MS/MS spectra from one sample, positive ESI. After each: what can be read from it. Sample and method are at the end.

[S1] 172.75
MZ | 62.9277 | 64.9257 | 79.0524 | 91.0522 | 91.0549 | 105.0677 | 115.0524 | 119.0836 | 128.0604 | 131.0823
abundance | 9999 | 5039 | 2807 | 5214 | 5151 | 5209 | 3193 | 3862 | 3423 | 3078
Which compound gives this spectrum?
Unassigned. RT = 1920 s

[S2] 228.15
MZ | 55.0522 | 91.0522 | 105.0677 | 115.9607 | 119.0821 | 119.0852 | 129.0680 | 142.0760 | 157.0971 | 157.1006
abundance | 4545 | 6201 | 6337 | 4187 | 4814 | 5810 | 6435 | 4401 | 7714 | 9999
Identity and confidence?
Fragments with one fitting formula: 119.0852 C9H11+. RT = 1920 s

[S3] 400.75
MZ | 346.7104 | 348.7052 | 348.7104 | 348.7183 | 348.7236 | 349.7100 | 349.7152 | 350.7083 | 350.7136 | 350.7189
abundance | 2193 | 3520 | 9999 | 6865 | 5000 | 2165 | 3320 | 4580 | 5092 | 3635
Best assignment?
Likely inorganic or metal-containing ion. RT = 1920 s

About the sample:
Source given for the study: Water
Preparation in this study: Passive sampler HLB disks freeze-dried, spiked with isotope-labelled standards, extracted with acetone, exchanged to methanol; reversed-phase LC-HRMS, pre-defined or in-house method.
Material: river water passive sampler extract
Method: in-house method, reversed-phase LC-HRMS
MassIVE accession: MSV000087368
